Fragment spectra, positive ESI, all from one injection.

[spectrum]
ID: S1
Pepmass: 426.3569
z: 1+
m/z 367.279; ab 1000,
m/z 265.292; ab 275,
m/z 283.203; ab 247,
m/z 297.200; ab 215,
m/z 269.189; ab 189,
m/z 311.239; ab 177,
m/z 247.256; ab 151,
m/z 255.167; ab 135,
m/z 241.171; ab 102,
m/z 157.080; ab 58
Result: Tentative composition C25H48NO4+. RT 443 s.

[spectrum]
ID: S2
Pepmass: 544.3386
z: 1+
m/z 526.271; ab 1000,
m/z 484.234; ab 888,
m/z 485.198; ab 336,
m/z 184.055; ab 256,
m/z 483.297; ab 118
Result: Ion formula C28H51NO7P+; adduct and structure open. A better scan would help confirm this. Much of the strong signal is not assigned to this ion. RT 409 s.

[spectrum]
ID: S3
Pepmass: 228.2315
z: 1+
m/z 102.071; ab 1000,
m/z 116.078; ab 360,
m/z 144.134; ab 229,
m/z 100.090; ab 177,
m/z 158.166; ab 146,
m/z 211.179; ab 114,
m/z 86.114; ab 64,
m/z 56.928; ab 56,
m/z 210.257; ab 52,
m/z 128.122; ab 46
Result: Tentative composition C14H30NO+. A better scan would help confirm this. RT 449 s.

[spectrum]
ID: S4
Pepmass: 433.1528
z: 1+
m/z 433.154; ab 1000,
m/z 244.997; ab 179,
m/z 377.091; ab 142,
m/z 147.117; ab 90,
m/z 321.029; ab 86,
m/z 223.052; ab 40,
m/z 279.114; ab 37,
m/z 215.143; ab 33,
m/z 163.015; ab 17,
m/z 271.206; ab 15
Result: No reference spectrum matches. Tentative formulas, best first: C19H31O7P2+ 0.41; C24H27NaO4P+ 0.11. Losses from the precursor: C4H8 to 377.091. Low-mass fragments fit 147.117 C11H15+. RT 450 s.

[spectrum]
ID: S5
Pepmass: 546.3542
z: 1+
m/z 184.039; ab 1000; ion C11H6NO2+,
m/z 528.359; ab 838,
m/z 529.326; ab 162,
m/z 527.498; ab 34,
m/z 485.189; ab 29
Result: Tentative composition C28H53NO7P+. A better scan would help confirm this. RT 419 s.

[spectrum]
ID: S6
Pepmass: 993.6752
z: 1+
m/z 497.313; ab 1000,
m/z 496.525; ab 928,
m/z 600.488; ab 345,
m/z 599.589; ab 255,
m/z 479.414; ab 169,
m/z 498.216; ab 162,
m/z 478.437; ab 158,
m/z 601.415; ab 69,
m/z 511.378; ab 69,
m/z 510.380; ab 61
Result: Tentative composition C48H101N2O14P2+. What was isolated is the M+2 isotope of that ion. RT 449 s.

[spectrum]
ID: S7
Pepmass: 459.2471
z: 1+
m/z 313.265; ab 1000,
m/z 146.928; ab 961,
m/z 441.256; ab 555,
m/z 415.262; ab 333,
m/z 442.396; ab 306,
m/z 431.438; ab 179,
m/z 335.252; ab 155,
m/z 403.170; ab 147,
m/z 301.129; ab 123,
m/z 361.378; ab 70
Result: Tentative composition C21H41NaO7P+. A better scan would help confirm this. RT 456 s.

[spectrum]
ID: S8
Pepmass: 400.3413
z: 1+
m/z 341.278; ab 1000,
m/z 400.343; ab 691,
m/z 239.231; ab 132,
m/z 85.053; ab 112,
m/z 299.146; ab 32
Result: Tentative composition C23H46NO4+. Much of the strong signal is not assigned to this ion. RT 430 s.

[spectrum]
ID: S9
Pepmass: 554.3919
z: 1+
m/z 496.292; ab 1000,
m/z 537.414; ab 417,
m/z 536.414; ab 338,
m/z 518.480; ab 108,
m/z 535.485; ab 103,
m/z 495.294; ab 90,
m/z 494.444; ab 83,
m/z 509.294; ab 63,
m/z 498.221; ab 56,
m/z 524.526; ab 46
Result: Tentative composition C26H57N3O7P+. A better scan would help confirm this. Much of the strong signal is not assigned to this ion. RT 433 s.

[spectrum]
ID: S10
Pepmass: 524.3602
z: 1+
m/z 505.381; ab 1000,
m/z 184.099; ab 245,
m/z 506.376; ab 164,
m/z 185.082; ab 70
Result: Tentative composition C26H53NO7P+. What was isolated is the M+2 isotope of that ion. RT 459 s.

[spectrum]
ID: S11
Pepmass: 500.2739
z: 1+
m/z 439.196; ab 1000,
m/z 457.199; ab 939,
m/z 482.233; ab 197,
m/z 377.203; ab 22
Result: Ion formula C23H44NNaO7P+; adduct and structure open. A better scan would help confirm this. Much of the strong signal is not assigned to this ion. RT 420 s.

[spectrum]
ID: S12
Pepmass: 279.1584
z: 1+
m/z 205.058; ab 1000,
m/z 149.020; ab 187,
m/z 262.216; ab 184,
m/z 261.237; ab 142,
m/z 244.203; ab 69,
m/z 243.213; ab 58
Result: Ion formula C16H23O4+; adduct and structure open. A better scan would help confirm this. Much of the strong signal is not assigned to this ion. RT 450 s.

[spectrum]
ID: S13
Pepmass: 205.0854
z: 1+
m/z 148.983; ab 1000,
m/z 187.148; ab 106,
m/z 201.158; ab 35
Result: Tentative composition C12H13O3+. Much of the strong signal is not assigned to this ion. RT 455 s.

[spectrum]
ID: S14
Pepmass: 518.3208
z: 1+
m/z 146.982; ab 1000; ion C2H5NaO4P+,
m/z 459.249; ab 984; ion C21H41NaO7P+,
m/z 313.274; ab 729; ion C19H37O3+,
m/z 518.322; ab 203; ion precursor,
m/z 460.252; ab 75,
m/z 314.277; ab 44,
m/z 335.256; ab 35,
m/z 104.107; ab 24
Result: Tentatively the lipid LPC 16:0 (C24H50NO7P, [M+Na]+). RT 427 s.

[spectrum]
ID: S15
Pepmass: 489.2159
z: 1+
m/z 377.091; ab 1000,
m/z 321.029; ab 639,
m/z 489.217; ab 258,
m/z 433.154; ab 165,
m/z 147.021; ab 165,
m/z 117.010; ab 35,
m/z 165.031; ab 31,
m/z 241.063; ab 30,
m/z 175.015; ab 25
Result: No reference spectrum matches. Tentative formulas, best first: C23H39O7P2+ 0.30. Losses from the precursor: C4H8 to 433.154. RT 440 s.

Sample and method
Organism: Homo sapiens
Preparation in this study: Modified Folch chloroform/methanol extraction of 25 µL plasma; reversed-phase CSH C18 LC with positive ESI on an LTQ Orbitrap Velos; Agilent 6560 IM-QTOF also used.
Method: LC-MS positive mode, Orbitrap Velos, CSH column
Extract: modified Folch chloroform/methanol
Material: plasma
Title: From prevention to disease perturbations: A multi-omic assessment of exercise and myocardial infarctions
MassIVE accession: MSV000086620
